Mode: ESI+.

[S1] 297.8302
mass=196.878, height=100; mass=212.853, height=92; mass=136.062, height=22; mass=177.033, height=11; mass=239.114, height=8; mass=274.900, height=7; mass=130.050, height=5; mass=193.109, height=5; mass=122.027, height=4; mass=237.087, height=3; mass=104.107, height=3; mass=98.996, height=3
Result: Not annotated. tR 19 s.

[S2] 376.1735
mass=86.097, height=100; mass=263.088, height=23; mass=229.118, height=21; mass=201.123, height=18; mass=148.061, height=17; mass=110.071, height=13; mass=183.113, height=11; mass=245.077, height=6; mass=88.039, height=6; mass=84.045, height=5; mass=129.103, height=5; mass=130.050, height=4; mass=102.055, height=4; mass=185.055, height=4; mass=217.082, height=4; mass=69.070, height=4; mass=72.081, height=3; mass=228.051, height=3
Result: Tentatively Ile-Asp-Glu, CCC(C)C(N)C(=O)NC(CC(=O)O)C(=O)NC(CCC(=O)O)C(=O)O or a related isomer (C15H25N3O8, [M+H]+). tR 28 s.
Fragment ions: m/z 84.045 C4H6NO+ | m/z 86.097 C5H12N+ | m/z 88.039 C3H6NO2+ | m/z 102.055 C4H8NO2+ | m/z 110.071 C5H8N3+ | m/z 129.103 C6H13N2O+ | m/z 130.050 C5H8NO3+ | m/z 148.061 C5H10NO4+ | m/z 183.113 C9H15N2O2+ (C6H11NO6 lost) | m/z 185.055 C7H9N2O4+ (C8H17NO4 lost) | m/z 201.123 C9H17N2O3+ (C6H9NO5 lost) | m/z 229.118 C10H17N2O4+ (C5H9NO4 lost) | m/z 245.077 C9H13N2O6+ (C6H13NO2 lost) | m/z 263.088 C9H15N2O7+ (C6H11NO lost)
Structure candidates for C15H25N3O8 [M+H]+, most likely first: Ile-Asp-Glu, CCC(C)C(N)C(=O)NC(CC(=O)O)C(=O)NC(CCC(=O)O)C(=O)O: 38% | Leu-Asp-Glu, CC(C)CC(N)C(=O)NC(CC(=O)O)C(=O)NC(CCC(=O)O)C(=O)O: 5% | something else: 57%

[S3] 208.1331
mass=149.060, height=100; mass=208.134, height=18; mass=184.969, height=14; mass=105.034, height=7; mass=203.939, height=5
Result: Likely Benzoylcholine, C[N+](C)(C)CCOC(=O)c1ccccc1 (C12H18NO2, [M]+). tR 87 s.
Fragment ions: m/z 105.034 C7H5O+ benzoyl | m/z 149.060 C9H9O2+ (piece *CCOC(=O)c1ccccc1) | m/z 208.134 C12H18NO2+ (precursor)
Structure candidates for C12H18NO2 [M]+, most likely first: Benzoylcholine, C[N+](C)(C)CCOC(=O)c1ccccc1: 81% | something else: 19%

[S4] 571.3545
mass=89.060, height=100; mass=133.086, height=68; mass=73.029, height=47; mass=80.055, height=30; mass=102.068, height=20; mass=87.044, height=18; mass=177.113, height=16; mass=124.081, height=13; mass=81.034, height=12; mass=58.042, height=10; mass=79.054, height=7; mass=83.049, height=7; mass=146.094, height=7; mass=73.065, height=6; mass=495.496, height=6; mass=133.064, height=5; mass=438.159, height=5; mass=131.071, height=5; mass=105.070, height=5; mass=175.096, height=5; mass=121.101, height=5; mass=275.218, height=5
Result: Fragments with one fitting formula: 133.086 C6H13O3+, 131.071 C6H11O3+, 89.060 C4H9O2+, 87.044 C4H7O2+, 83.049 C5H7O+, 81.034 C5H5O+, 79.054 C6H7+, 73.065 C4H9O+, 73.029 C3H5O2+. Possible markers: 133.086 (polyethylene glycol unit), 89.060 (polyethylene glycol unit). tR 224 s.

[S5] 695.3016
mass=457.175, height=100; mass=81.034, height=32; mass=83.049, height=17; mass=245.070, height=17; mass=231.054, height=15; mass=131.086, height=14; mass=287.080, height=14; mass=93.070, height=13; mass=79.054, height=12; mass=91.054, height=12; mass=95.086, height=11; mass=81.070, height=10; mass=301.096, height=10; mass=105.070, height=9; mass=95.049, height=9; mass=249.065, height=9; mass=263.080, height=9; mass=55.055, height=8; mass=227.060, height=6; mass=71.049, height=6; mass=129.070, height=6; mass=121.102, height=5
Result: Fragments with one fitting formula: 131.086 C10H11+, 129.070 C10H9+, 121.102 C9H13+, 105.070 C8H9+, 95.086 C7H11+, 95.049 C6H7O+, 93.070 C7H9+, 91.054 C7H7+, 83.049 C5H7O+, 81.070 C6H9+, 81.034 C5H5O+, 79.054 C6H7+, 71.049 C4H7O+, 55.055 C4H7+. tR 228 s.

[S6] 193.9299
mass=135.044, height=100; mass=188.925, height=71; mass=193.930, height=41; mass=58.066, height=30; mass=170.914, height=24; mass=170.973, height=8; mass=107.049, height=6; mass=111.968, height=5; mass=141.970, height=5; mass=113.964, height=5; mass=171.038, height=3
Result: Not annotated. tR 629 s.

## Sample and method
Sample origin: Homo sapiens
Mass spectrometer: Q Exactive
Preparation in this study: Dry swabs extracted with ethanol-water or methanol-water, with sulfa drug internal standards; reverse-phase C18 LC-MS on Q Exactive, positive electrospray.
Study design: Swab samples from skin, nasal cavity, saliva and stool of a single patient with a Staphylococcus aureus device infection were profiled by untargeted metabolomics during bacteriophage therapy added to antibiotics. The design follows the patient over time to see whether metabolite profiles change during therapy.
Time: day 17
Clinical group: Staphylococcus aureus device infection
Method: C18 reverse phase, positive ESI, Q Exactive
Treatment: bacteriophage therapy with antibiotics
Extract: methanol-water (4:1)
Material: saliva swab
Data set: Bacteriophage
Tags: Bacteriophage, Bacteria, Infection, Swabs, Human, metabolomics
